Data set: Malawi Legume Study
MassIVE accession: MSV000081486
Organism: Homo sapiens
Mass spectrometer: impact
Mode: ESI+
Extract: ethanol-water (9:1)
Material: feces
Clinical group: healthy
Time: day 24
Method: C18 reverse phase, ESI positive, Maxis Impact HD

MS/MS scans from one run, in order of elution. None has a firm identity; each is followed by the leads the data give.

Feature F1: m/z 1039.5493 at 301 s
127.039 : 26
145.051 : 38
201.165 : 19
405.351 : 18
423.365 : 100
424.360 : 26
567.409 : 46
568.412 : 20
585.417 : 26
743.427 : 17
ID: [M+H]+ of C53H82O20; probably 3-Rha(1-2)Ara(1-2)GluA-22-DDMP Soyasaponenol B (NMR), CC1=C(O)C(=O)CC(OC2CC(C)(C)CC3C4=CCC5C6(C)CCC(OC7OC(C(=O)O)C(O)C(O)C7OC7OCC(O)C(O)C7OC7OC(C)C(O)C(O)C7O)C(C)(CO)C6CCC5(C)C4(C)CCC23C)O1 or a near isomer.
Possible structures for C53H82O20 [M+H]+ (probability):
3-Rha(1-2)Ara(1-2)GluA-22-DDMP Soyasaponenol B (NMR), CC1=C(O)C(=O)CC(OC2CC(C)(C)CC3C4=CCC5C6(C)CCC(OC7OC(C(=O)O)C(O)C(O)C7OC7OCC(O)C(O)C7OC7OC(C)C(O)C(O)C7O)C(C)(CO)C6CCC5(C)C4(C)CCC23C)O1: 77%
not listed: 23%
Peak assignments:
127.039 = C6H7O3+
145.051 = C6H9O4+
201.165 = C15H21+
405.351 = C30H45+
423.365 = C30H47O+
743.427 = C38H63O14+

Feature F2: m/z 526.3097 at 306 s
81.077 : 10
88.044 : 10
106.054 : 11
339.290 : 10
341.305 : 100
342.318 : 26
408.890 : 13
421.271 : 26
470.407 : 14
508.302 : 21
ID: A weak lead: LPS 18:0, C24H48NO9P, [M+H]+. A better scan would help confirm this.
Peak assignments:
339.290 = C21H39O3+
341.305 = C21H41O3+
421.271 = C21H42O6P+
508.302 = C24H47NO8P+ (H2O lost)

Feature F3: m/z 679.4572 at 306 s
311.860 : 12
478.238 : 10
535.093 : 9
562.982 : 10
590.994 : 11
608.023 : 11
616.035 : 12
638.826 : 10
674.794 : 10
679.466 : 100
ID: Tentative composition C33H68NaO12+. Another ion of the same compound would help confirm this.

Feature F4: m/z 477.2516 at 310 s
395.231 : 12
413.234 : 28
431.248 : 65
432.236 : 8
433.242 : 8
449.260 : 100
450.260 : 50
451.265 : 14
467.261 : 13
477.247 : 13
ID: Mass differences fit CH2O2 to 431.248, CH2O2 + H2O to 413.234.

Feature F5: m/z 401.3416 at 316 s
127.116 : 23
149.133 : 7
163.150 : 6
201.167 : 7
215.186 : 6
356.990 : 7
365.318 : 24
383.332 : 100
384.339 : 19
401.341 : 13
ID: Likely formula C27H44O2 ([M+H]+, ion C27H45O2+). Likely class: Steroids and steroid derivatives.
Possible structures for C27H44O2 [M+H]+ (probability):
alfacalcidol, C=C1C(=CC=C2CCCC3(C)C2CCC3C(C)CCCC(C)C)CC(O)CC1O: 25%
cholesta-5,7-dien-3beta,25-diol, CC(CCCC(C)(C)O)C1CCC2C3=CC=C4CC(O)CCC4(C)C3CCC21C: 7%
not listed: 68%
Peak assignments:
149.133 = C11H17+
365.318 = C27H41+ (2 H2O lost)
383.332 = C27H43O+ (H2O lost)
401.341 = precursor

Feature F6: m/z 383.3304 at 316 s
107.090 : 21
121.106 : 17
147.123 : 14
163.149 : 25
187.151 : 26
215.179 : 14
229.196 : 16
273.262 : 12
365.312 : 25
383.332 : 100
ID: The ion is C27H43O+. A better scan would help confirm this.

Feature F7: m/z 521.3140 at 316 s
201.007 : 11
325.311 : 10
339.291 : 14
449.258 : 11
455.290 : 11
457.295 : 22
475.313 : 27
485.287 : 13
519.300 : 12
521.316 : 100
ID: Tentative composition C29H45O8+. A better scan would help confirm this.

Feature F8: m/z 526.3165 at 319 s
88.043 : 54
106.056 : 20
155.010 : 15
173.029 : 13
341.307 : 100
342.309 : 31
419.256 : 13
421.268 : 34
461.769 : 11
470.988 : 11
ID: Tentative composition C24H49NO9P+.
Peak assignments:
155.010 = C3H8O5P+
341.307 = C21H41O3+
419.256 = C21H40O6P+

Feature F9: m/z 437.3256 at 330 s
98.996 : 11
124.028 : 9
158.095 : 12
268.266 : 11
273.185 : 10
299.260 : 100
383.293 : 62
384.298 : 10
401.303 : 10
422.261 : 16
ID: Tentative composition C26H45O5+. Likely class: Steroids and steroid derivatives.
Possible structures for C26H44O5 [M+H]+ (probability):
CCC1C(O)C2C(CCC3(C)C2CC(O)C3C(C)CCC(=O)O)C2(C)CCC(O)CC12: 7%
CCC1C(O)C2C(CC(O)C3(C)C(C(C)CCC(=O)O)CCC23)C2(C)CCC(O)CC12: 5%
CCOC(=O)CCC(C)C1CCC2C3C(O)CC4CC(O)CCC4(C)C3CC(O)C12C: 4%
Dihomocholic acid, CC(CCCCC(=O)O)C1CCC2C3C(O)CC4CC(O)CCC4(C)C3CC(O)C12C: 4%
not listed: 80%
Peak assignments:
299.260 = C18H35O3+
383.293 = C26H39O2+ (3 H2O lost)
401.303 = C26H41O3+ (2 H2O lost)

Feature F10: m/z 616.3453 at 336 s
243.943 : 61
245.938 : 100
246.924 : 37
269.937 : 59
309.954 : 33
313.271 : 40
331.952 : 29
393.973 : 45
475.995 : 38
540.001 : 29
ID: The ion is C27H55NO12P+. A better scan would help confirm this. Some main peaks are unassigned, so the spectrum may be mixed.

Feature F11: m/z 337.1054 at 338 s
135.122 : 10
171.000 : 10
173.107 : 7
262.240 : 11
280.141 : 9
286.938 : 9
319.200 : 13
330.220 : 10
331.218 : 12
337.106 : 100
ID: Tentative composition C18H18NaO5+. Another ion of the same compound would help confirm this.

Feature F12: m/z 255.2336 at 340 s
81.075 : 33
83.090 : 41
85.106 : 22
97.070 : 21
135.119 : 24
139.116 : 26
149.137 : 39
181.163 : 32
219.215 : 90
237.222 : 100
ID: The ion is C16H31O2+. Some main peaks are unassigned, so the spectrum may be mixed.

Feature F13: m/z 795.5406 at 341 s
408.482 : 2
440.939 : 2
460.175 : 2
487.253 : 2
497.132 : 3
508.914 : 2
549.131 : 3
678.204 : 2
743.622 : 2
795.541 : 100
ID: Tentative composition C39H80NaO14+. Another ion of the same compound would help confirm this.

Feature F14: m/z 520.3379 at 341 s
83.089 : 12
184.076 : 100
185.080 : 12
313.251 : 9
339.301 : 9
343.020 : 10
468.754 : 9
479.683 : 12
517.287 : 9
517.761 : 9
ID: A weak lead: LPC 18:2, C26H50NO7P, [M+H]+.
Peak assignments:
184.076 = C12H10NO+

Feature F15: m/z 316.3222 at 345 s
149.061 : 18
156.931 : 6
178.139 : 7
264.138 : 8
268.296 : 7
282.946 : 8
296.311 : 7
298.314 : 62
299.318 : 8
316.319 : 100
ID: Tentative composition C19H42NO2+.

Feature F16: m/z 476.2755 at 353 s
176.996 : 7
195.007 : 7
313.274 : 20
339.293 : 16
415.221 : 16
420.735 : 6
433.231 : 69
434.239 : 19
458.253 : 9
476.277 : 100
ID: A weak lead: LPE 16:0, C21H44NO7P, [M+Na]+.
Peak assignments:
313.274 = C19H37O3+
415.221 = C19H37NaO6P+ (C2H7NO lost)
433.231 = C19H39NaO7P+ (C2H5N lost)
476.277 = precursor

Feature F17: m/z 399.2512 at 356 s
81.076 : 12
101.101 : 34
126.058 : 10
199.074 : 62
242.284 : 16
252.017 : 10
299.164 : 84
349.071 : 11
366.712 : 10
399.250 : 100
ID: Tentatively Tri(butoxyethyl)phosphate, CCCCOCCOP(=O)(OCCOCCCC)OCCOCCCC or a related isomer (C18H39O7P, [M+H]+).

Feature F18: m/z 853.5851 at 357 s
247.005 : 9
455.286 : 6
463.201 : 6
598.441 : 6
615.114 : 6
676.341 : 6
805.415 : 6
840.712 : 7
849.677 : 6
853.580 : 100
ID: The ion is C42H86NaO15+. Another ion of the same compound would help confirm this.

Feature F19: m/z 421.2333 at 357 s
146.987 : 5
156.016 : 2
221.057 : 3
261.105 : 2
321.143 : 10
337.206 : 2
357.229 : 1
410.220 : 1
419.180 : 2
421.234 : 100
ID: [M+Na]+ of C18H39O7P; best candidate, uncertain: Tri(butoxyethyl)phosphate, CCCCOCCOP(=O)(OCCOCCCC)OCCOCCCC.

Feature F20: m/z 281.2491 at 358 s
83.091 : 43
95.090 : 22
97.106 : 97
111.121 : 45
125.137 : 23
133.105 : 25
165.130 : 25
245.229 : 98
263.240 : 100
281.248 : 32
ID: The ion is C18H33O2+. A better scan would help confirm this. Some main peaks are unassigned, so the spectrum may be mixed.

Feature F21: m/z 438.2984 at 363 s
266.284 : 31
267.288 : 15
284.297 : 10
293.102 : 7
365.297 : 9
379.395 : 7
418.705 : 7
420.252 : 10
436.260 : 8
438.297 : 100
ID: Tentative composition C21H45NO6P+.

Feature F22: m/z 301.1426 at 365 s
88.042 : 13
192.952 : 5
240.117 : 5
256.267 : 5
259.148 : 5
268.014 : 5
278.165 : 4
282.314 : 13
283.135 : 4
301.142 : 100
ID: Tentative composition C16H22NaO4+. A better scan would help confirm this.

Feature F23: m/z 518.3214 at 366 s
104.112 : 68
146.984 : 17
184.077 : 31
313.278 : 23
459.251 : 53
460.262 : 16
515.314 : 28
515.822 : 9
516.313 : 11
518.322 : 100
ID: The ion is C24H50NNaO7P+.

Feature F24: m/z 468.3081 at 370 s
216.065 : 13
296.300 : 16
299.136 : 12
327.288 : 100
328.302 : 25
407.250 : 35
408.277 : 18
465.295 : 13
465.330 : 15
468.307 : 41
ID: The ion is C22H47NO7P+.

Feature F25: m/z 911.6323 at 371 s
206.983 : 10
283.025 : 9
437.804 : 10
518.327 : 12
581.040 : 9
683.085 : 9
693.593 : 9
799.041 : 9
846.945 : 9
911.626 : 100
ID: Tentative composition C45H92NaO16+. Another ion of the same compound would help confirm this.

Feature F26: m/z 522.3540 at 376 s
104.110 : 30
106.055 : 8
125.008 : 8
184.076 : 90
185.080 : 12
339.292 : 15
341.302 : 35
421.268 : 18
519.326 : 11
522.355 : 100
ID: The ion is C26H53NO7P+.

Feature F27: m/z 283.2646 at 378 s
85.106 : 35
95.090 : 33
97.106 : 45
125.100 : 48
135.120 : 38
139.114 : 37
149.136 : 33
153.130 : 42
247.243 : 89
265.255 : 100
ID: The ion is C18H35O2+. A better scan would help confirm this. Some main peaks are unassigned, so the spectrum may be mixed.

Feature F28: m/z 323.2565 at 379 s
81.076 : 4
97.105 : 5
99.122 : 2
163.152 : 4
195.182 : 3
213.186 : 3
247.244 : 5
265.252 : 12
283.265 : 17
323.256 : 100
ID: Tentative composition C20H35O3+. A better scan would help confirm this.
Peak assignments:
213.186 = C13H25O2+
247.244 = C18H31+ (C2H4O3 lost)
265.252 = C18H33O+ (C2H2O2 lost)
323.256 = precursor

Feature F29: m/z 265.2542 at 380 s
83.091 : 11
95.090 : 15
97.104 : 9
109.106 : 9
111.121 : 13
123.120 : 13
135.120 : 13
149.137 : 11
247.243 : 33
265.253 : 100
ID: The ion is C18H33O+.

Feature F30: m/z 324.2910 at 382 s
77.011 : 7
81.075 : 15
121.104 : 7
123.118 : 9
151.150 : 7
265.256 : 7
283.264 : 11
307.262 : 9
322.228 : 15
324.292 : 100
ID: Tentative composition C20H38NO2+.

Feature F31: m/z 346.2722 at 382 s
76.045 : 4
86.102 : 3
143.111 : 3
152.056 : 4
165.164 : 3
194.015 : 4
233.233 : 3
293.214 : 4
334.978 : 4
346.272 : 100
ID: Tentative composition C22H36NO2+. A better scan would help confirm this.

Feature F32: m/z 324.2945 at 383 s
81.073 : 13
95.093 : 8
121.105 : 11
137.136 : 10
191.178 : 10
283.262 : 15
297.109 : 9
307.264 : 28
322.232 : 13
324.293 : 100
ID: Unknown.

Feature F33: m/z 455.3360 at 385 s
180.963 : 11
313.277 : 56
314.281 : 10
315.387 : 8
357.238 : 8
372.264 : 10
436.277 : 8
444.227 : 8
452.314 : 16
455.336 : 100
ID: Tentative composition C24H48NaO6+. A better scan would help confirm this.

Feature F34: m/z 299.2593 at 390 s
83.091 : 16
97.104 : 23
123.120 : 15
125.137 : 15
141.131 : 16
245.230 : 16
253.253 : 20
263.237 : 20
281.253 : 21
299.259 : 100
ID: The ion is C18H35O3+. A better scan would help confirm this.
